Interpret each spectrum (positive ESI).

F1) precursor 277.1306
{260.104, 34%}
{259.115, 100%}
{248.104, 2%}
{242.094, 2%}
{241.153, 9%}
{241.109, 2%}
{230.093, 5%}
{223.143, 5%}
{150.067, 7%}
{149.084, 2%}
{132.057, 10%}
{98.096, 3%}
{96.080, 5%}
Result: Losses from the precursor: NH3 to 260.104. Low-mass fragments fit 96.080 C6H10N+. No formula scored well. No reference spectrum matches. Retention time: 1.9 min.

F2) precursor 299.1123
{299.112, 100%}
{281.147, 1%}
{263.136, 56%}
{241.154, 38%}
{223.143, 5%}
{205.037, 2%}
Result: Losses from the precursor: HCl to 263.136. Ion C12H21ClN2NaO3+, likely [M+Na]+ of C12H21ClN2O3; structure open. (p = 0.71). Retention time: 1.9 min.

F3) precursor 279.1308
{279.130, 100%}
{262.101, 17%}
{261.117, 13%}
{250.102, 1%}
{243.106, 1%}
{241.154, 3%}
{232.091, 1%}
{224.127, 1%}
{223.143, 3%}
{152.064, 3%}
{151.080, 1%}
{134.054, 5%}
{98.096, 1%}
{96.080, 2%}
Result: Low-mass fragments fit 98.096 C6H12N+, 96.080 C6H10N+. No formula scored well. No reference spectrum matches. Retention time: 2.0 min.

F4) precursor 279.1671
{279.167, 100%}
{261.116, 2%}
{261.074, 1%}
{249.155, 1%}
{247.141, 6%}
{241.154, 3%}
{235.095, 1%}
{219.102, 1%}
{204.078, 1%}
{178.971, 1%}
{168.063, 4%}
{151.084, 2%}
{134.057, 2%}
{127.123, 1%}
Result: Losses from the precursor: CH2O to 249.155, CH4O to 247.141. Ion C13H24N2NaO3+, likely [M+Na]+ of C13H24N2O3; structure open. (p = 0.76). Retention time: 2.8 min.

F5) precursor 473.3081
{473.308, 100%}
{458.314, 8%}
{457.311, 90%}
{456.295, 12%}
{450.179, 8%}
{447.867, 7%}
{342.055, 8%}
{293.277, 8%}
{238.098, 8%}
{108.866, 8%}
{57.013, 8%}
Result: The ion is C24H42N4NaO4+. This ion alone may not settle the call. Retention time: 4.4 min.

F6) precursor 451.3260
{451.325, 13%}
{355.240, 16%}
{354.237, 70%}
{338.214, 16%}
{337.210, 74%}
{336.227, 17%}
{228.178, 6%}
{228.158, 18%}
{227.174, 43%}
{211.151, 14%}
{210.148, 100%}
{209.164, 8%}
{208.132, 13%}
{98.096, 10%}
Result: Ion C24H43N4O4+, likely [M+H]+ of C24H42N4O4; structure open. Likely class: Lactams. (p = 0.84). Retention time: 4.6 min.
Structure candidates for C24H42N4O4 [M+H]+, most likely first: O=C1CCCCC(=O)NCCCCCCNC(=O)CCCCC(=O)NCCCCC=CN1 (in silico): 0.15 | other: 0.85

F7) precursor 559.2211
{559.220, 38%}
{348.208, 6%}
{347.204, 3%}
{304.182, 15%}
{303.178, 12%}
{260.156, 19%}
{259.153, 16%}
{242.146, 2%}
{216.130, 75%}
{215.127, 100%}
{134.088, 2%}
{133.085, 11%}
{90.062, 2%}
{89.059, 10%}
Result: Low-mass fragments fit 133.085 C6H13O3+, 89.059 C4H9O2+. No formula scored well. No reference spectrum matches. Retention time: 5.9 min.

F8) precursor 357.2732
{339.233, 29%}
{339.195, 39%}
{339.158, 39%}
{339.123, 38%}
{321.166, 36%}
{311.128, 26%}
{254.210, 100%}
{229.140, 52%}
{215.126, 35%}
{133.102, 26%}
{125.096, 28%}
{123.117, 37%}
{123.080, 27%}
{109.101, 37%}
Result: Best ion formula, uncertain: C19H37N2O4+. Retention time: 6.1 min.

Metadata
Source given for the study: environmental samples
MS platform: LTQ Orbitrap Elite
Material: sea spray aerosol on filter
Study: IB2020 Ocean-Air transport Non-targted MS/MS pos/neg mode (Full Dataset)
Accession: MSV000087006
